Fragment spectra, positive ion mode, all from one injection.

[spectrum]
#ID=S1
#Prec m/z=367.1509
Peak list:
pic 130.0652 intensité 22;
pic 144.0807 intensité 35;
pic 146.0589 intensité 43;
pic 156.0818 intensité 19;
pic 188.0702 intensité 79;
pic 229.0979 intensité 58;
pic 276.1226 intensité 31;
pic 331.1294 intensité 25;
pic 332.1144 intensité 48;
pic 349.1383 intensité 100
Likely 1-beta-D-Glucopyranosyl-L-tryptophan, NC(Cc1cn(C2OC(CO)C(O)C(O)C2O)c2ccccc12)C(=O)O or a close isomer (C17H22N2O7, [M+H]+). (p = 0.82). RT 51 s.
Candidates for C17H22N2O7 [M+H]+, with the chance of each: Tryptophan 2-C-mannoside, NC(Cc1c(C2OC(CO)C(O)C(O)C2O)[nH]c2ccccc12)C(=O)O: 30%; 1-beta-D-Glucopyranosyl-L-tryptophan, NC(Cc1cn(C2OC(CO)C(O)C(O)C2O)c2ccccc12)C(=O)O: 22%; O=C(O)C1Cc2c([nH]c3ccccc23)C(C(O)C(O)C(O)C(O)CO)N1: 3%; none of these: 45%
Peak assignments: 349.1383: C17H21N2O6+ loss of H2O; 332.1144: C17H18NO6+ loss of H2O + NH3; 331.1294: C17H19N2O5+ loss of 2 H2O; 276.1226: C15H18NO4+ loss of C2H5NO3; 229.0979: C13H13N2O2+; 188.0702: C11H10NO2+; 146.0589: C9H8NO+; 144.0807: C10H10N+; 130.0652: C9H8N+

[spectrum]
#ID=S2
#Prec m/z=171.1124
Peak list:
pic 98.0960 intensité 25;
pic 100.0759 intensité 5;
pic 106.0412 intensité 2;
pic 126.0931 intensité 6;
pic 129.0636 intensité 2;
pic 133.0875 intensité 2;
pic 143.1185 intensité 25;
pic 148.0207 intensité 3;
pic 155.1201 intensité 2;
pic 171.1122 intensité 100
Ion C8H15N2O2+, likely [M+H]+ of C8H14N2O2; structure open. Class: Carboxylic acids and derivatives. This scan alone may not settle the call. (p = 0.90). RT 51 s.
Candidates for C8H14N2O2 [M+H]+, with the chance of each: 2-methyl-5-propan-2-yl-2,5-dihydropyrazine-3,6-diol, CC1N=C(O)C(C(C)C)N=C1O: 32%; 3-(2-methylpropyl)piperazine-2,5-dione, CC(C)CC1NC(=O)CNC1=O: 4%; none of these: 64%
Peak assignments: 171.1122: C8H15N2O2+ precursor; 143.1185: C7H15N2O+ loss of CO; 100.0759: C5H10NO+ loss of C3H5NO; 98.0960: C6H12N+ loss of C2H3NO2

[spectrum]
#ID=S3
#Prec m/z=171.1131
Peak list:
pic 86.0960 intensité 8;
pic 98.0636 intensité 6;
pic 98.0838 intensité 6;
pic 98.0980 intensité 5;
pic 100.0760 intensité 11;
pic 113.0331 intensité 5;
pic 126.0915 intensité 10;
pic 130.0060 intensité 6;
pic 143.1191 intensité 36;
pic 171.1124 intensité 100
Ion C8H15N2O2+, likely [M+H]+ of C8H14N2O2; structure open. RT 53 s.

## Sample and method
Source given for the study: Homo sapiens
MS platform: maXis
This injection: setting: aerobic; extract: SPE, 100% methanol elution; material: culture supernatant; medium: tryptic soy broth; strain: Klebsiella oxytoca MIT 10-5248; method: C18 reverse phase, positive ESI, maXis Impact HD
Title: HMP cultures full set
